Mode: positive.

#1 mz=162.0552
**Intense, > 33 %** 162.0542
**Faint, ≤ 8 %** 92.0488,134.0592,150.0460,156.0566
Tentative composition C9H8NO2+. (p = 0.88). Retention time: 124 s.
Possible structures for C9H9NO3 [M+H-H2O]+ (probability): 0.17 4-Acetamidobenzoic acid, CC(=O)Nc1ccc(C(=O)O)cc1; 0.83 something else
Peak formulas, by exact mass: 92.0488: C6H6N+ (C3H2O2 lost); 134.0592: C8H8NO+ (CO lost); 162.0542: precursor

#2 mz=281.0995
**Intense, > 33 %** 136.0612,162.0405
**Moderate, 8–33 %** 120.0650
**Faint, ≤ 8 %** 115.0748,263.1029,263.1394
Tentatively 3-hydroxy-2-(7H-purin-6-ylcarbamoylamino)butanoic acid, CC(O)C(NC(=O)Nc1ncnc2nc[nH]c12)C(=O)O (C10H12N6O4, [M+H]+). (p = 0.65). Retention time: 125 s.
Possible structures for C10H12N6O4 [M+H]+ (probability): 0.65 3-hydroxy-2-(7H-purin-6-ylcarbamoylamino)butanoic acid, CC(O)C(NC(=O)Nc1ncnc2nc[nH]c12)C(=O)O; 0.35 something else
Peak formulas, by exact mass: 115.0748: C6H11O2+ (C4H2N6O2 lost); 120.0650: C4H10NO3+ (C6H3N5O lost); 136.0612: C5H6N5+ (C5H7NO4 lost); 162.0405: C6H4N5O+ (C4H9NO3 lost)

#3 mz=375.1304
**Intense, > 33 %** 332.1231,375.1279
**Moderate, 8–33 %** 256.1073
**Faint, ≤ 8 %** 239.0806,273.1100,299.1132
Likely formula C17H18N4O6 ([M+H]+, ion C17H19N4O6+). (p = 0.86). Retention time: 127 s.
Peak formulas, by exact mass: 239.0806: C14H11N2O2+ (C3H8N2O4 lost); 256.1073: C14H14N3O2+ (C3H5NO4 lost); 299.1132: C15H15N4O3+ (C2H4O3 lost); 332.1231: C16H18N3O5+ (HNCO lost); 375.1279: precursor

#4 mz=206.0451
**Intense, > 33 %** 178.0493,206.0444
Tentatively xanthurenic acid, O=C(O)c1cc(O)c2cccc(O)c2n1 (C10H7NO4, [M+H]+). Likely class: Quinolines and derivatives. (p = 0.58). Retention time: 136 s.
Possible structures for C10H7NO4 [M+H]+ (probability): 0.58 xanthurenic acid, O=C(O)c1cc(O)c2cccc(O)c2n1; 0.05 6-hydroxykynurenic acid, O=C(O)c1cc(=O)c2cc(O)ccc2[nH]1; 0.37 something else
Peak formulas, by exact mass: 178.0493: C9H8NO3+ (CO lost); 206.0444: precursor

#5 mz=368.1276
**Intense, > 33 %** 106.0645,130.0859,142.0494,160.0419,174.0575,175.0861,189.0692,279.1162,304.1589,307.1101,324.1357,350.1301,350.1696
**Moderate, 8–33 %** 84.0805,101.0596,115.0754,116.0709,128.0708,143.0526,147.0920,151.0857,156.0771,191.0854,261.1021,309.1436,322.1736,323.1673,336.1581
[M+H]+ of C16H21N3O5S; a weak lead is CC1(C)SC(C(NC(=O)C(N)c2ccccc2)C(=O)O)NC1C(=O)O or something close to it. (p = 0.51). Retention time: 139 s.
Possible structures for C16H21N3O5S [M+H]+ (probability): 0.38 CC1(C)SC(C(NC(=O)C(N)c2ccccc2)C(=O)O)NC1C(=O)O; 0.03 CC(C)(S)C(N=CC(NC(=O)C(N)c1ccccc1)C(=O)O)C(=O)O (in silico); 0.59 something else
Peak formulas, by exact mass: 84.0805: C5H10N+; 101.0596: C5H9O2+; 106.0645: C7H8N+; 115.0754: C6H11O2+; 116.0709: C5H10NO2+; 128.0708: C6H10NO2+; 130.0859: C6H12NO2+; 142.0494: C6H8NO3+; 143.0526: C7H11OS+; 147.0920: C9H11N2+; 151.0857: C8H11N2O+; 156.0771: C6H10N3O2+; 160.0419: C6H10NO2S+; 174.0575: C7H12NO2S+ (C9H10N2O3 lost); 175.0861: C10H11N2O+ (C6H11NO4S lost); 191.0854: C15H11+ (CH11N3O5S lost); 279.1162: C14H19N2O2S+ (C2H3NO3 lost); 307.1101: C15H19N2O3S+ (CH3NO2 lost); 309.1436: C15H21N2O5+ (CHNS lost); 324.1357: C15H22N3O3S+ (CO2 lost)

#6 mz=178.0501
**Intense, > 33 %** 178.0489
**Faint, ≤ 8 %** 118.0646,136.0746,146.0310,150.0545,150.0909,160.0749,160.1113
Ion formula C9H8NO3+; adduct and structure open. Possibly formed in the source. Retention time: 139 s.

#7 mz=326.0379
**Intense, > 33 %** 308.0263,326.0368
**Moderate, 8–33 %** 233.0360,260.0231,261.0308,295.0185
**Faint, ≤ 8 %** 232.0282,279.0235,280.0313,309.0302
Likely Urothion, CSc1c(C(O)CO)sc2nc3nc(N)[nH]c(=O)c3nc12 (C11H11N5O3S2, [M+H]+). Likely class: Pteridines and derivatives. (p = 0.77). Retention time: 145 s.
Possible structures for C11H11N5O3S2 [M+H]+ (probability): 0.77 Urothion, CSc1c(C(O)CO)sc2nc3nc(N)[nH]c(=O)c3nc12; 0.23 something else
Peak formulas, by exact mass: 232.0282: C9H6N5OS+ (C2H6O2S lost); 233.0360: C9H7N5OS+•; 260.0231: C10H6N5O2S+ (CH6OS lost); 261.0308: C10H7N5O2S+•; 280.0313: C10H10N5OS2+ (CH2O2 lost); 295.0185: C10H9N5O2S2+•; 308.0263: C11H10N5O2S2+ (H2O lost); 326.0368: precursor

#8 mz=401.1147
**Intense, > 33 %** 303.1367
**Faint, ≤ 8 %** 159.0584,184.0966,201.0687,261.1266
Tentatively S-acetylphosphopantotheine, CC(=O)SCCNC(=O)CCNC(=O)C(O)C(C)(C)COP(=O)(O)O (C13H25N2O8PS, [M+H]+). (p = 0.66). Retention time: 147 s.
Possible structures for C13H25N2O8PS [M+H]+ (probability): 0.66 S-acetylphosphopantotheine, CC(=O)SCCNC(=O)CCNC(=O)C(O)C(C)(C)COP(=O)(O)O; 0.34 something else
Peak formulas, by exact mass: 159.0584: C6H11N2OS+; 184.0966: C9H14NO3+; 201.0687: C8H13N2O2S+; 261.1266: C11H21N2O3S+ (C2H5O5P lost); 303.1367: C13H23N2O4S+ (H3PO4 lost)

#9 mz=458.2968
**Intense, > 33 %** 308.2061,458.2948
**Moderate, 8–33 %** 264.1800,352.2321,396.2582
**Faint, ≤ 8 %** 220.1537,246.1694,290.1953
Likely formula C20H43NO10 ([M+H]+, ion C20H44NO10+). (p = 0.79). Retention time: 147 s.
Possible structures for C20H43NO10 [M+H]+ (probability): 0.15 OCCOCCOCCOCCN(CCOCCOCCO)CCOCCOCCO (in silico); 0.03 OCCOCCOCCOCCN(CCOCCO)CCOCCOCCOCCO (in silico); 0.82 something else
Peak formulas, by exact mass: 220.1537: C10H22NO4+; 246.1694: C12H24NO4+; 264.1800: C12H26NO5+ (C8H18O5 lost); 308.2061: C14H30NO6+ (C6H14O4 lost); 352.2321: C16H34NO7+ (C4H10O3 lost); 396.2582: C18H38NO8+ (C2H6O2 lost); 458.2948: precursor

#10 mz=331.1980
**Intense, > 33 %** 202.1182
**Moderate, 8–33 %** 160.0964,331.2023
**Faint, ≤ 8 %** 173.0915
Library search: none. Formula candidates: C14H27N4O5+ 0.41. Small ions: 173.0915 C7H13N2O3+, 160.0964 C7H14NO3+. Retention time: 148 s.

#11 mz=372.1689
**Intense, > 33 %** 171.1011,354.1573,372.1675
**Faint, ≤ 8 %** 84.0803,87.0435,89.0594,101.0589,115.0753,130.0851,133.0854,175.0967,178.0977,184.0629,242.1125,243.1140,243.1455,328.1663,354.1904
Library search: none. Formula candidates: C17H27ClN3O4+ 0.35; C21H23N3NaO2+ 0.17. Losses from the precursor: H2O to 354.1573. Small ions: 171.1011 C9H15O3+, 133.0854 C6H13O3+, 115.0753 C6H11O2+, 89.0594 C4H9O2+, 87.0435 C4H7O2+, 84.0803 C5H10N+. Retention time: 149 s.

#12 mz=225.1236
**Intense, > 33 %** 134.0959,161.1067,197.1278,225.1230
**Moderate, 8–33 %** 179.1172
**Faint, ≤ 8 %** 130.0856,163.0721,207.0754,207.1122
Tentatively 2-amino-6-(2-formylpyrrol-1-yl)hexanoic acid, NC(CCCCn1cccc1C=O)C(=O)O (C11H16N2O3, [M+H]+). (p = 0.51). Retention time: 151 s.
Possible structures for C11H16N2O3 [M+H]+ (probability): 0.51 2-amino-6-(2-formylpyrrol-1-yl)hexanoic acid, NC(CCCCn1cccc1C=O)C(=O)O; 0.49 something else
Peak formulas, by exact mass: 130.0856: C6H12NO2+ (C5H5NO lost); 134.0959: C9H12N+ (C2H5NO3 lost); 161.1067: C10H13N2+ (CH2O2 + H2O lost); 179.1172: C10H15N2O+ (CH2O2 lost); 197.1278: C10H17N2O2+ (CO lost); 207.1122: C11H15N2O2+ (H2O lost); 225.1230: precursor

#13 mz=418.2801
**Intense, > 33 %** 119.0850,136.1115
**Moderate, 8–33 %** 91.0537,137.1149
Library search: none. Formula candidates: C21H40NO7+ 0.78. Assuming C21H40NO7+: peaks explained: 119.0850 C9H11+, 91.0537 C7H7+. Retention time: 158 s.

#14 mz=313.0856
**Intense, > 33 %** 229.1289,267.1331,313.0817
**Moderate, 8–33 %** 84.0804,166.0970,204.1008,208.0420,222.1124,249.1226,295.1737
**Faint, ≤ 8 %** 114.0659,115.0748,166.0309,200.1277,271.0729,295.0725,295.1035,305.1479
Ion formula C13H17N2O5S+; adduct and structure open. A better scan would help confirm this. Retention time: 160 s.

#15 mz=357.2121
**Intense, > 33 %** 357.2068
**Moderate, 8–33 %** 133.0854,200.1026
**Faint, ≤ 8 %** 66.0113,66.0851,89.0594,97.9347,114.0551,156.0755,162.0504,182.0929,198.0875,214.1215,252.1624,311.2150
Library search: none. No confident formula. Small ions: 133.0854 C6H13O3+, 89.0594 C4H9O2+. Possible markers: 133.0854 (polyethylene glycol unit), 89.0594 (polyethylene glycol unit). Retention time: 164 s.

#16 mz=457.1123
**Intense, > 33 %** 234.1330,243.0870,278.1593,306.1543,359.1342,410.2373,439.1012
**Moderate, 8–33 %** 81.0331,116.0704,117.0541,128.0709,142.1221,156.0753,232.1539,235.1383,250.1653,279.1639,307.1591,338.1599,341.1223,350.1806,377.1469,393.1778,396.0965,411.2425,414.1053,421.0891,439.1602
Ion formula C17H22N4O9P+; adduct and structure open. Retention time: 169 s.

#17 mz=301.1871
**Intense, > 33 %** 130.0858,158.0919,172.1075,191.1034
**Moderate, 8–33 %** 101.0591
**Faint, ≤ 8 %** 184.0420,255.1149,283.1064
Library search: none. No confident formula. Small ions: 172.1075 C7H14N3O2+, 158.0919 C6H12N3O2+, 130.0858 C6H12NO2+, 101.0591 C5H9O2+. Retention time: 171 s.

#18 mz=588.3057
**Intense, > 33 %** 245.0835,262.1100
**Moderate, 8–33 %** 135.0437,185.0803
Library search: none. Formula candidates: C25H50NO12S+ 0.88. Assuming C25H50NO12S+: peaks explained: 262.1100 C11H20NO4S+, 245.0835 C11H17O4S+, 185.0803 C9H13O4+, 135.0437 C8H7O2+. Retention time: 179 s.

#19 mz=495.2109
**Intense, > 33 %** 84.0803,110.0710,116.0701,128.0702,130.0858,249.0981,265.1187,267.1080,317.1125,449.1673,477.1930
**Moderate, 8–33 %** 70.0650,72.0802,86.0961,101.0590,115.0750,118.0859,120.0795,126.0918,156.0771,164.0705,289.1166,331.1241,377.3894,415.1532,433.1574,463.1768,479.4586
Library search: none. No confident formula. Losses from the precursor: C2H6O to 449.1673. Small ions: 130.0858 C6H12NO2+, 128.0702 C6H10NO2+, 118.0859 C5H12NO2+, 116.0701 C5H10NO2+, 115.0750 C6H11O2+, 110.0710 C5H8N3+, 101.0590 C5H9O2+, 86.0961 C5H12N+, 84.0803 C5H10N+, 72.0802 C4H10N+, 70.0650 C4H8N+. Possible markers: 110.0710 (histidine immonium), 86.0961 (leucine or isoleucine immonium), 84.0803 (lysine or pipecolate immonium). Retention time: 188 s.

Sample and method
Source given for the study: environmental samples
Mass spectrometer: LTQ Orbitrap Elite
Study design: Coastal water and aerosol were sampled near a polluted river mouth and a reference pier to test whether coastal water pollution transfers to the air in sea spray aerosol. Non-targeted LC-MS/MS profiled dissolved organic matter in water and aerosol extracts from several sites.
Run details: setting: river water (Tijuana River); material: seawater or river water; extract: PPL solid-phase extraction; latitude and longitude as deposited: 32.55 N, 117.08 W; method: LC-MS/MS positive mode, LTQ Orbitrap Elite; site: Tijuana River
Dataset: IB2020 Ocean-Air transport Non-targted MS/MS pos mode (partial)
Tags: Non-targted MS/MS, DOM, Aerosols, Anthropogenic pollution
